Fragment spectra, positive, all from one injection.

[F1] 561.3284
544.3179:31 543.3167:57[C28H47O10+ loss of H2O] 525.3057:47[C28H45O9+ loss of 2 H2O] 401.2162:53[C20H33O8+ loss of C8H16O3] 387.2399:36 383.2068:30[C20H31O7+ loss of C8H18O4] 373.2223:100[C19H33O7+ loss of C9H16O4] 355.2097:63[C19H31O6+] 245.1347:34 227.1270:64[C12H19O4+] 213.1113:40[C11H17O4+] 171.1360:31 171.1023:28 125.0946:49
Interpretation: Best ion formula, uncertain: C28H49O11+. Observed at 4.8 min.

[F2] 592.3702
589.3266:6 575.3483:8 558.3302:6 557.3294:18[C29H49O10+ loss of H2O + NH3] 539.3228:7 415.2313:16[C21H35O8+ loss of C8H19NO3] 409.2232:12 387.2349:18[C20H35O7+] 245.1386:8 227.1281:16 214.1200:100 211.0938:6 171.0995:13 125.0953:11[C8H13O+]
Interpretation: Best ion formula, uncertain: C29H54NO11+. Observed at 5.0 min.

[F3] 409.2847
220.1579:1 219.1560:14 218.1535:100[C14H20NO+ loss of C12H17NO] 216.1247:2 215.1238:5 214.1227:2 193.1387:4 192.1379:54[C12H18NO+] 164.1066:11[C10H14NO+] 146.0952:1 120.0517:2 119.0484:16[C8H7O+]
Interpretation: Best ion formula, uncertain: C26H37N2O2+. Estimated probability 0.58. Observed at 4.8 min.

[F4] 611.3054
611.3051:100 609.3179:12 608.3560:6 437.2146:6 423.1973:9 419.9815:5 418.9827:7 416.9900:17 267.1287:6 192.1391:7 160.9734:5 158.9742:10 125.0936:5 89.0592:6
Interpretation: Best ion formula, uncertain: C29H48NaO12+. A better scan would help confirm this. Observed at 4.9 min.

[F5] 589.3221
572.3166:25[C29H48O11+•] 571.3098:74[C29H47O11+ loss of H2O] 554.3035:19 553.2980:65[C29H45O10+ loss of 2 H2O] 415.2324:54[C21H35O8+ loss of C8H14O4] 402.2216:24 401.2164:100[C20H33O8+ loss of C9H16O4] 397.2220:30[C21H33O7+ loss of C8H16O5] 384.2143:17[C20H32O7+•] 383.2064:57[C20H31O7+] 227.1260:72[C12H19O4+] 213.1104:31[C11H17O4+] 171.1025:26 125.0958:25[C8H13O+]
Interpretation: Best ion formula, uncertain: C29H49O12+. Observed at 4.9 min.

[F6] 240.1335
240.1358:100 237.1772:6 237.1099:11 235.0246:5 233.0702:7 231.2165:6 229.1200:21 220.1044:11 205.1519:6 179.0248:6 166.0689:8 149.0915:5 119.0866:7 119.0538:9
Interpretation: No confident formula. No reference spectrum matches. Observed at 4.8 min.

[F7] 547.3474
545.3404:20 530.3419:23 529.3361:82[C28H49O9+ loss of H2O] 511.3316:21 388.2394:27 387.2385:100 369.2268:39[C20H33O6+ loss of C8H18O4] 359.2421:60[C19H35O6+ loss of C9H16O4] 245.1353:30 227.1349:16 217.1427:27[C11H21O4+] 189.1109:22[C9H17O4+] 171.1002:38[C9H15O3+] 125.0949:40[C8H13O+]
Interpretation: Ion formula C28H51O10+; adduct and structure open. A better scan would help confirm this. Estimated probability 0.94. Observed at 4.9 min.

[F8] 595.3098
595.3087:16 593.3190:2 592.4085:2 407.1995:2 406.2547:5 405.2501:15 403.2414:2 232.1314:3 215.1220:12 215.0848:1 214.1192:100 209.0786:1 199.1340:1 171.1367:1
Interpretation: Best ion formula, uncertain: C29H48NaO11+. This ion alone may not settle the call. Estimated probability 0.54. Observed at 4.9 min.

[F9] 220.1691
220.1691:100[C14H22NO+ precursor] 165.1094:1 164.1052:3 120.0513:4 119.0478:36[C8H7O+ loss of C6H15N] 118.0640:1 92.0566:1 91.0550:1
Interpretation: Best ion formula, uncertain: C14H22NO+. A better scan would help confirm this. Estimated probability 0.78. Observed at 4.9 min.

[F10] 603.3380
586.3286:13 585.3258:35[C30H49O11+ loss of H2O] 568.3229:11 567.3167:32[C30H47O10+ loss of 2 H2O] 416.2372:20 415.2336:100 398.2261:15 397.2214:54[C21H33O7+] 245.1384:8[C12H21O5+] 227.1268:61[C12H19O4+] 189.1104:10[C9H17O4+] 171.1013:20[C9H15O3+] 153.0907:8[C9H13O2+] 125.0950:10[C8H13O+]
Interpretation: Ion formula C30H51O12+; adduct and structure open. Estimated probability 0.99. Observed at 5.1 min.

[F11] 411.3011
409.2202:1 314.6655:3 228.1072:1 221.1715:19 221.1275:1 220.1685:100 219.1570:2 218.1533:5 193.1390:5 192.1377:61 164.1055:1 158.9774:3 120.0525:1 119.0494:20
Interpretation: Ranked ion formulas (unconfirmed): C26H39N2O2+, score 0.31. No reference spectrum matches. Observed at 5.0 min.

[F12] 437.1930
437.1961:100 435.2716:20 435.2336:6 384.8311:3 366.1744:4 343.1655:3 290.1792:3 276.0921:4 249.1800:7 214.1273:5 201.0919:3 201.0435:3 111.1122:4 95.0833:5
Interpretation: No confident formula. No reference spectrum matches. Observed at 5.0 min.

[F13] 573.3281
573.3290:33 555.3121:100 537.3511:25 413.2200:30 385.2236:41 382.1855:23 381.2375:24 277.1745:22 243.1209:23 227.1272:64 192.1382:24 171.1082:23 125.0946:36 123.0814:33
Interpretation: Losses from the precursor: HCl to 537.3511. No confident formula. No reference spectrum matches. Observed at 4.8 min.

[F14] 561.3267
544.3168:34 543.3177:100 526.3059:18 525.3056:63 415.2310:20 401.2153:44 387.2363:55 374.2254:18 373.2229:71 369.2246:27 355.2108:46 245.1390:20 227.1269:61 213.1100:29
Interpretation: Ion formula C28H49O11+; adduct and structure open. A better scan would help confirm this. Observed at 4.8 min.

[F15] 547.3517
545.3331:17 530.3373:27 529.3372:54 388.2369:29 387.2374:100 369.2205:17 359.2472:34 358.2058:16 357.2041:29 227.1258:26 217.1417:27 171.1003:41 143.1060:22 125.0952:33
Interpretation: Low-mass fragments fit 143.1060 C8H15O2+. No confident formula. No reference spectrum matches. Observed at 4.9 min.

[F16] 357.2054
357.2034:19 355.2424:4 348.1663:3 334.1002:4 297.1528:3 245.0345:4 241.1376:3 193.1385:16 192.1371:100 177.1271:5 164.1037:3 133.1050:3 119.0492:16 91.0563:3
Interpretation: Best ion formula, uncertain: C22H29O4+. A better scan would help confirm this. Observed at 4.9 min.

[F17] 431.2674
429.2818:2 297.1350:1 258.1443:3 242.1433:2 241.1389:13 240.1352:100[C14H19NNaO+ loss of C12H17NO] 232.1285:2 218.1534:7[C14H20NO+] 215.1239:8 214.1196:71[C12H17NNaO+] 164.1099:1 133.0641:3 119.0471:1
Interpretation: Best ion formula, uncertain: C26H36N2NaO2+. Estimated probability 0.58. Observed at 4.8 min.
Chance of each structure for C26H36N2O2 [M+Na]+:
- CC(C)CCc1ccc(O)c(C=NCCN=Cc2cc(CCC(C)C)ccc2O)c1 12%
- CC(c1ccc(C=O)cc1)C1CC(C2CCC3CCC4(CCCC4)C3N2)C2(O)CN12 8%
- Cc1cc(CC(C)C)cc(C=NCCN=Cc2cc(CC(C)C)cc(C)c2O)c1O 5%
- CCc1cc(C=NCCN=Cc2cc(CC)cc(C(C)C)c2O)c(O)c(C(C)C)c1 3%
- not listed 72%

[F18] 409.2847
220.1599:1 219.1563:11 218.1533:100[C14H20NO+ loss of C12H17NO] 216.1254:1 215.1225:3 214.1194:1 193.1412:6 192.1373:52[C12H18NO+] 165.1104:2 164.1065:14[C10H14NO+] 146.0961:1 120.0521:2 119.0480:14[C8H7O+]
Interpretation: Best ion formula, uncertain: C26H37N2O2+. Estimated probability 0.58. Observed at 4.8 min.

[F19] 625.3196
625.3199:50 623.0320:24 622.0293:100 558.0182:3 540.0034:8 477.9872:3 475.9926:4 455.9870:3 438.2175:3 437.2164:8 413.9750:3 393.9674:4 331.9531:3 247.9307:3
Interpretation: Best ion formula, uncertain: C30H50NaO12+. This ion alone may not settle the call. Some main peaks are unassigned, so the spectrum may be mixed. Observed at 5.1 min.

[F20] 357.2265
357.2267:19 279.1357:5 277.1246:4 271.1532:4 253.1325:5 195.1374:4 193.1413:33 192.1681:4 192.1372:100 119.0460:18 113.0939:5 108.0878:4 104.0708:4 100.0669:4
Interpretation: Best ion formula, uncertain: C19H33O6+. A better scan would help confirm this. Observed at 5.1 min.

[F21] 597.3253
597.3254:100[C29H50NaO11+ precursor] 595.3449:12 437.2115:9[C21H34NaO8+ loss of C8H16O3] 410.2220:5 409.2173:14[C20H34NaO7+ loss of C9H16O4] 406.2527:5 405.2506:7 403.2101:3 387.2399:3 216.1230:3 215.1229:16 214.1189:91 211.0909:3 189.1039:2
Interpretation: Best ion formula, uncertain: C29H50NaO11+. Observed at 5.0 min.

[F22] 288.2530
288.2528:64[C16H34NO3+ precursor] 271.2456:5 270.2397:9 228.2056:4 227.1992:26[C14H27O2+ loss of C2H7NO] 207.1347:2 194.1498:2 160.1097:2 108.0914:2 107.0880:5 106.0857:100[C4H12NO2+ loss of C12H22O] 89.0784:3 88.0752:41[C4H10NO+] 85.0633:2
Interpretation: [M+H]+ of C16H33NO3; a weak lead is Lauryl diethanolamide, CCCCCCCCCCCC(=O)N(CCO)CCO or something close to it. A better scan would help confirm this. Estimated probability 0.54. Observed at 5.1 min.
Chance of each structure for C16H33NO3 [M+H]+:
- Lauryl diethanolamide, CCCCCCCCCCCC(=O)N(CCO)CCO 54%
- not listed 46%

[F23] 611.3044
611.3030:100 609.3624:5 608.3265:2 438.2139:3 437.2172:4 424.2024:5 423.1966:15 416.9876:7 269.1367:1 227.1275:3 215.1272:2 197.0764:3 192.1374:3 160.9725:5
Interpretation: Best ion formula, uncertain: C29H48NaO12+. A better scan would help confirm this. Observed at 4.9 min.

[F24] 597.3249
597.3254:81[C29H50NaO11+ precursor] 595.3437:16 437.2164:5 410.2252:3 409.2213:10[C22H33O7+ loss of C7H17NaO4] 406.2499:5 405.2513:14 387.2405:2 232.1259:2 215.1207:8 214.1198:100 211.0906:5 192.1346:2 125.0953:3
Interpretation: Best ion formula, uncertain: C29H50NaO11+. Observed at 5.0 min.

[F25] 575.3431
558.3350:24 557.3318:76[C29H49O10+ loss of H2O] 540.3250:18 539.3218:42[C29H47O9+ loss of 2 H2O] 415.2325:56[C21H35O8+ loss of C8H16O3] 388.2382:19 387.2376:100[C20H35O7+ loss of C9H16O4] 369.2268:56[C20H33O6+] 245.1373:27[C12H21O5+] 228.1308:14 227.1271:74[C12H19O4+] 189.1125:18 171.1012:38[C9H15O3+] 125.0954:22[C8H13O+]
Interpretation: Best ion formula, uncertain: C29H51O11+. Observed at 5.0 min.

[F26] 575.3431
558.3350:31 557.3312:76[C29H49O10+ loss of H2O] 539.3199:40[C29H47O9+ loss of 2 H2O] 416.2373:19 415.2324:60[C21H35O8+ loss of C8H16O3] 388.2401:33 387.2380:100[C20H35O7+ loss of C9H16O4] 369.2235:57 245.1387:51 228.1303:17 227.1273:100[C12H19O4+] 189.1108:26[C9H17O4+] 171.1001:56[C9H15O3+] 125.0964:37[C8H13O+]
Interpretation: Best ion formula, uncertain: C29H51O11+. Observed at 5.0 min.

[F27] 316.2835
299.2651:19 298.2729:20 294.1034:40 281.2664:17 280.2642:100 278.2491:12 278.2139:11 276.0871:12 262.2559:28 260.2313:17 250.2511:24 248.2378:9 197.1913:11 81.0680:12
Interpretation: Best ion formula, uncertain: C18H38NO3+. Observed at 4.9 min.

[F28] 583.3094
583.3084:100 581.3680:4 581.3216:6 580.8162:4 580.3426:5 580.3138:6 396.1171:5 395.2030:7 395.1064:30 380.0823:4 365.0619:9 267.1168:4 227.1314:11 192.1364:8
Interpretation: Best ion formula, uncertain: C28H48NaO11+. This ion alone may not settle the call. Observed at 4.8 min.

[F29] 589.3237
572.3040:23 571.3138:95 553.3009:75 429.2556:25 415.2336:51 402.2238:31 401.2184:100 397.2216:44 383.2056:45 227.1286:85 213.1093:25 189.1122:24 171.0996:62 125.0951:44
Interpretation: Best ion formula, uncertain: C29H49O12+. A better scan would help confirm this. Observed at 4.9 min.
